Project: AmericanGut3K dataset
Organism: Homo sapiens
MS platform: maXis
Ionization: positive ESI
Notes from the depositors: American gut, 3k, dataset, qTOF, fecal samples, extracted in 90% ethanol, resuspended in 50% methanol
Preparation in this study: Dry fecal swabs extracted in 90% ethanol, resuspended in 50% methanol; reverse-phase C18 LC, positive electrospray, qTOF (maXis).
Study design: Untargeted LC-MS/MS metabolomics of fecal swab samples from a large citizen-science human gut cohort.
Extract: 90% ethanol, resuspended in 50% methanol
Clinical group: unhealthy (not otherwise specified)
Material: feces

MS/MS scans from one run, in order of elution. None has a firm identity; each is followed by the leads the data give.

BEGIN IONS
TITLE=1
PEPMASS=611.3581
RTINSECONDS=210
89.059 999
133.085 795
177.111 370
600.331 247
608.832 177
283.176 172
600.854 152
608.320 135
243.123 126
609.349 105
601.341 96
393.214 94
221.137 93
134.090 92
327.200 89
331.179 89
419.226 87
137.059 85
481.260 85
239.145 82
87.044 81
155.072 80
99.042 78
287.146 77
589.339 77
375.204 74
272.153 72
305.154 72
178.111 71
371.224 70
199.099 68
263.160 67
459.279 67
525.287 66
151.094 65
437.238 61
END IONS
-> Ion formula probably C34H52NaO8+. A better scan would help confirm this. Estimated probability 0.75.
Peak formulas, by exact mass: 87.044 C4H7O2+; 99.042 C3H8NaO2+; 137.059 C8H9O2+; 243.123 C12H19O5+; 263.160 C14H24NaO3+; 283.176 C12H27O7+; 287.146 C12H24NaO6+; 305.154 C21H21O2+; 327.200 C14H31O8+

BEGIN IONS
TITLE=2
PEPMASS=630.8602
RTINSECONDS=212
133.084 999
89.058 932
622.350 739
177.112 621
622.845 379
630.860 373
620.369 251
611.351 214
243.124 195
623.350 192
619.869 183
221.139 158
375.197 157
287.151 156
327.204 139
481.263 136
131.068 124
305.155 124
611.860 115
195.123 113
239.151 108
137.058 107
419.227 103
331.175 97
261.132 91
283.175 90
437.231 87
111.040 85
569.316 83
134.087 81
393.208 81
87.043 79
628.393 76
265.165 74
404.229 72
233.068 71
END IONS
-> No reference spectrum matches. No confident formula. By mass alone: 89.058 C4H9O2+, 87.043 C4H7O2+. Often a marker: 89.058 (polyethylene glycol unit); isomers are possible.

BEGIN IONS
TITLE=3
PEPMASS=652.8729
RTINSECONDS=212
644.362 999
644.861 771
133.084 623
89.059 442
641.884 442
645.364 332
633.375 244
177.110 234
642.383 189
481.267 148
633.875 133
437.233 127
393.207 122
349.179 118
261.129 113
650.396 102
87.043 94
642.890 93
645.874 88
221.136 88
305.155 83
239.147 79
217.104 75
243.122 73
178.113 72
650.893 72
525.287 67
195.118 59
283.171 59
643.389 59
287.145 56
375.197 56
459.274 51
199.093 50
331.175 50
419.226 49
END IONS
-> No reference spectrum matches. No confident formula. By mass alone: 89.059 C4H9O2+, 87.043 C4H7O2+. Often a marker: 89.059 (polyethylene glycol unit); isomers are possible.

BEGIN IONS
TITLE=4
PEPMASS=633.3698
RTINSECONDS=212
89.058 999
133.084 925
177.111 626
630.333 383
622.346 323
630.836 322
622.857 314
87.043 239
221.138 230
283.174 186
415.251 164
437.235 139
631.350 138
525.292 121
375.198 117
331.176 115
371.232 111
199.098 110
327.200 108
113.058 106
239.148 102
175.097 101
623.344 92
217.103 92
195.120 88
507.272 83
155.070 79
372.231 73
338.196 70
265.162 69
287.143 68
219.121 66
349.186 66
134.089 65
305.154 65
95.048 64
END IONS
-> Ion formula probably C28H57O15+. A better scan would help confirm this.

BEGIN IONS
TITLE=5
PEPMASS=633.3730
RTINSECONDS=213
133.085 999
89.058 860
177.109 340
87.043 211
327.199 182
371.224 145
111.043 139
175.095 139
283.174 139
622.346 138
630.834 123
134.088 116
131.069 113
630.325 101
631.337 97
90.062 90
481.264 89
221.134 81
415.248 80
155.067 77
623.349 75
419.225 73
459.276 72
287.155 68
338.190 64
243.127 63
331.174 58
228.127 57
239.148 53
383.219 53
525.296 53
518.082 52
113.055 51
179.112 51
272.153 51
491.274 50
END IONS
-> Ion formula probably C28H57O15+. A better scan would help confirm this.

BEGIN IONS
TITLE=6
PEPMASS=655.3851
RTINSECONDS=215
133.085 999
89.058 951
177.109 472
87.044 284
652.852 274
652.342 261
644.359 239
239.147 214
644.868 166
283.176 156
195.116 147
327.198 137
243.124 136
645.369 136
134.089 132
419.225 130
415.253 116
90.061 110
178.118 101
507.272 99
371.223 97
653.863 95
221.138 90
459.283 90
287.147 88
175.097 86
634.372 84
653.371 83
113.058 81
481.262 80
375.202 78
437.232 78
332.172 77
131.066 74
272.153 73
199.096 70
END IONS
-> Ion formula probably C31H59O14+. A better scan would help confirm this.

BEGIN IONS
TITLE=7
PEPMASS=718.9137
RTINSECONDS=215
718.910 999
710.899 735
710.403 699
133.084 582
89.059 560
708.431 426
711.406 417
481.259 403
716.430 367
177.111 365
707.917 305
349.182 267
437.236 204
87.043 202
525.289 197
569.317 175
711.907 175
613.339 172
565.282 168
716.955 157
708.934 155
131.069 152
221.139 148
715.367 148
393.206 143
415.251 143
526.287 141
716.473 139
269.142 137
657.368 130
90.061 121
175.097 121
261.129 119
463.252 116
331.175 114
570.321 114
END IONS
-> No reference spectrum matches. No confident formula. By mass alone: 89.059 C4H9O2+, 87.043 C4H7O2+. Often a marker: 89.059 (polyethylene glycol unit); isomers are possible.

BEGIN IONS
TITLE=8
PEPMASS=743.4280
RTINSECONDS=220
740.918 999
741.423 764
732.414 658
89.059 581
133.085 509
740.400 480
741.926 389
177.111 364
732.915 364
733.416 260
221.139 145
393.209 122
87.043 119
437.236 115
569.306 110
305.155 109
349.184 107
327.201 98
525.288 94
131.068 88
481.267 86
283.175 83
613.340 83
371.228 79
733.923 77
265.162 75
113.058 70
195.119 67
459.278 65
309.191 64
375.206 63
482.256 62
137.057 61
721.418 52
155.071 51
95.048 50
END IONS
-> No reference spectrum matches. No confident formula. By mass alone: 155.071 C8H11O3+, 89.059 C4H9O2+. Often a marker: 89.059 (polyethylene glycol unit); isomers are possible.

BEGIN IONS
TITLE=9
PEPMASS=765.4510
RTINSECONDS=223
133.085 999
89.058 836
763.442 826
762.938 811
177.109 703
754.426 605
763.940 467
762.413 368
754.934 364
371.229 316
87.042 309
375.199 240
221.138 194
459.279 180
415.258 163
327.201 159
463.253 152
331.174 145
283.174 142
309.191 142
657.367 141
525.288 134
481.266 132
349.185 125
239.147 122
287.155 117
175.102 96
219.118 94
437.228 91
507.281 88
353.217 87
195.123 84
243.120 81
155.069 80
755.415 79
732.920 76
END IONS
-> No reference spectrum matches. No confident formula. By mass alone: 89.058 C4H9O2+. Often a marker: 89.058 (polyethylene glycol unit); isomers are possible.

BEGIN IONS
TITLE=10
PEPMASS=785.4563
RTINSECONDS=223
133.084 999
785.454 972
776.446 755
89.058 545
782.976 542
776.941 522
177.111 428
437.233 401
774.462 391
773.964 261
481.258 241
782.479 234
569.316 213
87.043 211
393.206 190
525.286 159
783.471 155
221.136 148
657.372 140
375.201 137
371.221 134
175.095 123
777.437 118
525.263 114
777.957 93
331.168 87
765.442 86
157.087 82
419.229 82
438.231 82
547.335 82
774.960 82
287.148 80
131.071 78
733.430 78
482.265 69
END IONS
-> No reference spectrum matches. No confident formula. By mass alone: 131.071 C6H11O3+, 87.043 C4H7O2+.

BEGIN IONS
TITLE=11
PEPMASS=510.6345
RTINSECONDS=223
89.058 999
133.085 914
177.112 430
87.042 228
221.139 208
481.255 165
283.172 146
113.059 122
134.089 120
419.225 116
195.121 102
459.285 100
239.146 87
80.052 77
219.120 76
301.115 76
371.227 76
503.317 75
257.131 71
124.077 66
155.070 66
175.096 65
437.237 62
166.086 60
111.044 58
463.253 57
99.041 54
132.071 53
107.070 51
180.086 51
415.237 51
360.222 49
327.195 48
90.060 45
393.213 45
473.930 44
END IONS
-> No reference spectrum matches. No confident formula. By mass alone: 107.070 C4H11O3+, 89.058 C4H9O2+. Often a marker: 89.058 (polyethylene glycol unit); isomers are possible.

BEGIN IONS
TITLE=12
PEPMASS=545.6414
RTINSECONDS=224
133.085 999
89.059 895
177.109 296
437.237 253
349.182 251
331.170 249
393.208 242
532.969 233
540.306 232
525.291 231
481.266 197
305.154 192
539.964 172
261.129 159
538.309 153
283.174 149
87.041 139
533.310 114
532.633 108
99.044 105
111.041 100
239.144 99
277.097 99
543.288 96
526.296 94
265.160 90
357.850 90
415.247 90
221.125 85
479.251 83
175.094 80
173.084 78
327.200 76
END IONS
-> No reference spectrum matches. No confident formula. By mass alone: 99.044 C5H7O2+, 89.059 C4H9O2+. Often a marker: 89.059 (polyethylene glycol unit); isomers are possible.

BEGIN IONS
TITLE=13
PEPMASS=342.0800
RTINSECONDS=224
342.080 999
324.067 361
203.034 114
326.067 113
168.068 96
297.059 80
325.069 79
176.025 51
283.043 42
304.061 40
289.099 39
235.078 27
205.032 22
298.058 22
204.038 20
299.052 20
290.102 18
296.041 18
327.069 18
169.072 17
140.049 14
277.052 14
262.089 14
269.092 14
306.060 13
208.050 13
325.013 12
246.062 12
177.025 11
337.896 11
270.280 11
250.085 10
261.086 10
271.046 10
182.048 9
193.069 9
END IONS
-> [M+H]+ of C18H13ClFN3O, probably alpha-Hydroxymidazolam, OCc1ncc2n1-c1ccc(Cl)cc1C(c1ccccc1F)=NC2. Likely class: Benzodiazepines. Estimated probability 0.88.
Candidates for C18H13ClFN3O [M+H]+, with the chance of each: 88% alpha-Hydroxymidazolam, OCc1ncc2n1-c1ccc(Cl)cc1C(c1ccccc1F)=NC2; 12% other
Peak formulas, by exact mass: 140.049 C10H6N+; 283.043 C16H9ClFN2+ (loss of C2H5NO); 289.099 C18H12FN3+•; 297.059 C17H11ClFN2+ (loss of CH3NO); 304.061 C18H11ClN3+ (loss of H3FO); 324.067 C18H12ClFN3+ (loss of H2O); 342.080 C18H14ClFN3O+ (precursor)

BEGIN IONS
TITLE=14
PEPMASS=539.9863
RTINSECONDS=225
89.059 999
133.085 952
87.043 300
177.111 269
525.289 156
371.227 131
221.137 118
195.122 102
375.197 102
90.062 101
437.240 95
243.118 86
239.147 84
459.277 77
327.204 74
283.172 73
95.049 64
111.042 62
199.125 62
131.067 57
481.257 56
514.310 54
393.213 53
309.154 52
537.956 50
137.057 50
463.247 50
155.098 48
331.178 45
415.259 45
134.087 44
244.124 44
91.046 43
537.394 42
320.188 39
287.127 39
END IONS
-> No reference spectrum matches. No confident formula. By mass alone: 89.059 C4H9O2+, 87.043 C4H7O2+. Often a marker: 89.059 (polyethylene glycol unit); isomers are possible.

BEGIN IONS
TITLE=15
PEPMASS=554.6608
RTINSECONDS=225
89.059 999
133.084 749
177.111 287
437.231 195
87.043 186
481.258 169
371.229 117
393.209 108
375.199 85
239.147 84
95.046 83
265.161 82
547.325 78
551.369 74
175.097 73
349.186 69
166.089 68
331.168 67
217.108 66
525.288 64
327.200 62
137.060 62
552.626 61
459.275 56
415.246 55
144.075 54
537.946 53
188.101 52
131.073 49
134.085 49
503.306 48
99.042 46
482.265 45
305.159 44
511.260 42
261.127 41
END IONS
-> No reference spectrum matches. No confident formula. By mass alone: 89.059 C4H9O2+, 87.043 C4H7O2+. Often a marker: 89.059 (polyethylene glycol unit); isomers are possible.

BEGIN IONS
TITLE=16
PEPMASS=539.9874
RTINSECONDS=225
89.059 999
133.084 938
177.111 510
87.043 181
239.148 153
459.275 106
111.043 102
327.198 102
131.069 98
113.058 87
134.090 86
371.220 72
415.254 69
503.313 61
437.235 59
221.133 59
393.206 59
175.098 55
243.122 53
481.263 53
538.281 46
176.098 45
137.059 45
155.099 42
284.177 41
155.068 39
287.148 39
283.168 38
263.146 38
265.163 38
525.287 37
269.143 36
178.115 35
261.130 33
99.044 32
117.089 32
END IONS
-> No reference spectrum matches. No confident formula. By mass alone: 89.059 C4H9O2+, 87.043 C4H7O2+. Often a marker: 89.059 (polyethylene glycol unit); isomers are possible.
